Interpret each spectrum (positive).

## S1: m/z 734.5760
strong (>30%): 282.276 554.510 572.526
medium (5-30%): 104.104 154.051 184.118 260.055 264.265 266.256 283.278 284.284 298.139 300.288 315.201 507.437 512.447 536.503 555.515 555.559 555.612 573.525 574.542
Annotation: C40H80NO10+; most likely C40H79NO10 as [M+H]+. No structure assigned. It comes off at 629 s.

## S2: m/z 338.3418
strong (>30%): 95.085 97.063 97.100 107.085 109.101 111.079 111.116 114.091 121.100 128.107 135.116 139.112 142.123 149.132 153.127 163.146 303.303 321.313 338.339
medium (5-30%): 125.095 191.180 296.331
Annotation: Probably FA 22:1 amide, C22H43NO, as [M+H]+. It comes off at 632 s.
Fragment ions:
  m/z 95.085 C7H11+
  m/z 107.085 C8H11+
  m/z 109.101 C8H13+
  m/z 111.079 C7H11O+
  m/z 111.116 C8H15+
  m/z 114.091 C6H12NO+
  m/z 121.100 C9H13+
  m/z 128.107 C7H14NO+
  m/z 135.116 C10H15+
  m/z 139.112 C9H15O+
  m/z 142.123 C8H16NO+
  m/z 149.132 C11H17+
  m/z 153.127 C10H17O+
  m/z 296.331 C20H42N+ loss of C2H2O
  m/z 303.303 C22H39+ loss of H2O + NH3
  m/z 338.339 C22H44NO+ (precursor)

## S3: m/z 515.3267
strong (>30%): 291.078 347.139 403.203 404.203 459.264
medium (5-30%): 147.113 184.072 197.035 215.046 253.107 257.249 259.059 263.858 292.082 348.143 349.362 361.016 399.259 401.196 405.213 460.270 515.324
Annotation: C31H48O4P+; most likely C31H47O4P as [M+H]+. No structure assigned. It comes off at 664 s.
Candidates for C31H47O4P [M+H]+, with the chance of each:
  CC(=O)CP(=O)(Oc1ccc(C(C)(C)C)cc1C(C)(C)C)Oc1ccc(C(C)(C)C)cc1C(C)(C)C (in silico) 0.06
  CC(C)(C)c1cc2c(c(C(C)(C)C)c1)OP(=O)(O)Oc1c(cc(C(C)(C)C)cc1C(C)(C)C)CCC2 0.06
  not listed 0.88
Fragment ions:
  m/z 197.035 C9H10O3P+
  m/z 215.046 C9H12O4P+
  m/z 291.078 C15H16O4P+
  m/z 347.139 C19H24O4P+
  m/z 403.203 C23H32O4P+
  m/z 459.264 C27H40O4P+ loss of C4H8
  m/z 515.324 C31H48O4P+ (precursor)

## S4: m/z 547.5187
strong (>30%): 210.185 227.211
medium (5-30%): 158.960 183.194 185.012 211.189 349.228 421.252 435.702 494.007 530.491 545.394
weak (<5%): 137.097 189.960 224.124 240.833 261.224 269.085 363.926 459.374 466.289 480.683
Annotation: Formula candidates: C35H67N2O2+, score 0.57. Under C35H67N2O2+: fragment formulas: 530.491 C35H64NO2+, 227.211 C13H27N2O+, 210.185 C13H24NO+. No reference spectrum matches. It comes off at 667 s.

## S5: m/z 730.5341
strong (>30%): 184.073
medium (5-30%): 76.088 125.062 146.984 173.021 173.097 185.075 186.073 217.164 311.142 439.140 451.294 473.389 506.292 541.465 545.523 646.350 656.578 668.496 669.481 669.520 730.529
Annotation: C40H77NO8P+; most likely C40H76NO8P as [M+H]+. No structure assigned. Class: Glycerophospholipids. It comes off at 677 s.
Fragment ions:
  m/z 146.984 C4H4O4P+
  m/z 173.021 C3H10O6P+
  m/z 184.073 C5H15NO4P+
  m/z 668.496 C38H71NO6P+ loss of C2H6O2
  m/z 669.481 C38H70O7P+ loss of C2H7NO
  m/z 669.520 C39H74O6P+ loss of CH3NO2
  m/z 730.529 C40H77NO8P+ (precursor)

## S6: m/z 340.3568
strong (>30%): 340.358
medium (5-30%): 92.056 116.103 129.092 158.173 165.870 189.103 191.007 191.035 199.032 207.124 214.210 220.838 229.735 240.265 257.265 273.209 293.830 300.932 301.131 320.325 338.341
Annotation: Ion formula probably C22H46NO+. A better scan would help confirm this. It comes off at 684 s.

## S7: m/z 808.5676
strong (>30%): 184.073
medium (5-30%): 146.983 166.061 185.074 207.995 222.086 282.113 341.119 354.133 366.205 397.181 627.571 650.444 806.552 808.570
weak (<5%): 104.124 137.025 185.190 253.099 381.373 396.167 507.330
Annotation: C42H83NO11P+; most likely C42H82NO11P as [M+H]+. No structure assigned. Class: Glycerophospholipids. It comes off at 698 s.
Candidates, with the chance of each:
  CCCCCCCCCCCCCCCC(=O)OCC(COP(=O)([O-])OCC[N+](C)(C)C)OC(=O)CCCCCCCC1OOC(CCCCCCCC)O1 as [M+H]+ 0.49
  CCCCCCCCCCCCCCCC(=O)OCC(COP(=O)(O)OCC[N+](C)(C)C)OC(=O)CCCCCCCC1OOOC1CCCCCCCC as [M]+ 0.05
  not listed 0.46
Fragment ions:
  m/z 146.983 C4H4O4P+
  m/z 184.073 C5H15NO4P+
  m/z 185.190 C12H25O+
  m/z 253.099 C13H18O3P+
  m/z 381.373 C25H49O2+
  m/z 808.570 C42H83NO11P+ (precursor)

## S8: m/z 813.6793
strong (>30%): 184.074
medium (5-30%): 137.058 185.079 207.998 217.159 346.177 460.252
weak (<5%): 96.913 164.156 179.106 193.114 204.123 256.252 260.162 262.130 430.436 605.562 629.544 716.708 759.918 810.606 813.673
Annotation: Ion formula probably C47H94N2O6P+. It comes off at 700 s.

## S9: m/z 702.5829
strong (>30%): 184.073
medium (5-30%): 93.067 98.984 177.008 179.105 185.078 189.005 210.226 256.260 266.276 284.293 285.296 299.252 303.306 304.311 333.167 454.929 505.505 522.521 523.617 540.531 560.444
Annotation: Neutral losses: C6H12O6 to 522.521. Formula: undetermined. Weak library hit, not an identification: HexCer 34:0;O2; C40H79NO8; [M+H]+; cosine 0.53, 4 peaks. It comes off at 702 s.

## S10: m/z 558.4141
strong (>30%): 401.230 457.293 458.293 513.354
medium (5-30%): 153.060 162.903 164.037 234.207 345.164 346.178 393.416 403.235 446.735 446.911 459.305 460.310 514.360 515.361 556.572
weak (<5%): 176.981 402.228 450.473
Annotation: Ion formula probably C35H52N5O+. A better scan would help confirm this. It comes off at 721 s.

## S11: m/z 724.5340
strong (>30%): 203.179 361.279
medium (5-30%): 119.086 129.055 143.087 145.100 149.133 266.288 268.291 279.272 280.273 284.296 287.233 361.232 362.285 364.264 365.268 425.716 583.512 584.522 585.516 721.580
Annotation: Low-mass fragments fit 145.100 C11H13+. Formula: undetermined. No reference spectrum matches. It comes off at 732 s.

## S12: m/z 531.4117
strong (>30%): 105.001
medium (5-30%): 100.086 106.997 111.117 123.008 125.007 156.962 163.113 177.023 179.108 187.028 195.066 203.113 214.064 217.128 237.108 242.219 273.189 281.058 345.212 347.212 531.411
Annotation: Low-mass fragments fit 111.117 C8H15+, 100.086 C4H10N3+. Formula: undetermined. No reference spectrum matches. It comes off at 738 s.

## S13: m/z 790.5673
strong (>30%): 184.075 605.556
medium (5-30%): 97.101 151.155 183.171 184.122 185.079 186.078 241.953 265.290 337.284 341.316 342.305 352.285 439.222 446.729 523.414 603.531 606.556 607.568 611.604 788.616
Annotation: Ion formula probably C46H81NO7P+. A better scan would help confirm this. It comes off at 740 s.

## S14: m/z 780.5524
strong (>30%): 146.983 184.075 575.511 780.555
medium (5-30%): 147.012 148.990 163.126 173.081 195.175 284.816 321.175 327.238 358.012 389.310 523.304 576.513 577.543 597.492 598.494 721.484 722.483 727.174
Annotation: Probably PC 36:5, C44H78NO8P, as [M+H]+. It comes off at 741 s.
Fragment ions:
  m/z 146.983 C4H4O4P+
  m/z 173.081 C8H13O4+
  m/z 184.075 C12H10NO+
  m/z 195.175 C13H23O+
  m/z 722.483 C41H71O8P+•
  m/z 780.555 C44H79NO8P+ (precursor)

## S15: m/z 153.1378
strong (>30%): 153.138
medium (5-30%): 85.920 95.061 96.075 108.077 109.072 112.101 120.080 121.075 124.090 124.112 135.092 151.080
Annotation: The ion is C9H17N2+. A better scan would help confirm this. It comes off at 973 s.

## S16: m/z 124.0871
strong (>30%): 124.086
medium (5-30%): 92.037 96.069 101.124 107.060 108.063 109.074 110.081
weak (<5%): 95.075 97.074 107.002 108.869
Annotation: The ion is C6H10N3+. A better scan would help confirm this. It comes off at 974 s.

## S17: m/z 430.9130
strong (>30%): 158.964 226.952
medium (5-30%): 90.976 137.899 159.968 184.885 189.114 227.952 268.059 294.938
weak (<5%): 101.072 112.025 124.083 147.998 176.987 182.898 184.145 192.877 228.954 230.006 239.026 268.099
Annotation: Reads as inorganic or metal-containing ion. A better scan would help confirm this. It comes off at 975 s.

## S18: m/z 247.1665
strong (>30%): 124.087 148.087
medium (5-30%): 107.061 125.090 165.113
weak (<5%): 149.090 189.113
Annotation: Ion formula probably C12H19N6+. It comes off at 977 s.
Fragment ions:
  m/z 107.061 C6H7N2+
  m/z 124.087 C6H10N3+
  m/z 148.087 C8H10N3+ loss of C4H9N3
  m/z 165.113 C8H13N4+ loss of C4H6N2

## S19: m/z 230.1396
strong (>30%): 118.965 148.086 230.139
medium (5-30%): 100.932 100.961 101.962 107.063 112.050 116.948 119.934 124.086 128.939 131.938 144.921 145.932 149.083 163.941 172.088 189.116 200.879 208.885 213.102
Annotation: The ion is C12H16N5+. A better scan would help confirm this. It comes off at 982 s.

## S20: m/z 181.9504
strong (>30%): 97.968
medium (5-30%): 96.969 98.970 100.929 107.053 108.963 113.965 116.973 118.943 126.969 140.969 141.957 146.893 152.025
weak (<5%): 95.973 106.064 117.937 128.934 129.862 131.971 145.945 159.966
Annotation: Reads as inorganic or metal-containing ion. It comes off at 989 s.

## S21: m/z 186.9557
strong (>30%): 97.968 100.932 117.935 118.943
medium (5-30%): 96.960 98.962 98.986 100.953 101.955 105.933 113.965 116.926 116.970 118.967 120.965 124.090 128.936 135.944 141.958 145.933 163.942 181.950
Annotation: Reads as inorganic or metal-containing ion. It comes off at 996 s.

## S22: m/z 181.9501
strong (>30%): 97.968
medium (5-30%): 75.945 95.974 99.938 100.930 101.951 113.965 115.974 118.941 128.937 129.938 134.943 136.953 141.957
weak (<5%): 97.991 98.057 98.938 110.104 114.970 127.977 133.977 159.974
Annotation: Reads as inorganic or metal-containing ion. It comes off at 1021 s.

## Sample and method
Sample origin: Homo sapiens
Mass spectrometer: maXis
Study design: Human gastrointestinal mucosal biopsies and stool were profiled by untargeted LC-MS metabolomics. Aqueous and organic extraction fractions were measured separately.
Preparation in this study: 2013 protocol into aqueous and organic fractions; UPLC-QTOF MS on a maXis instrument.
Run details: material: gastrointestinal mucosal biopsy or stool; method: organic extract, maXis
Project: Human dataset
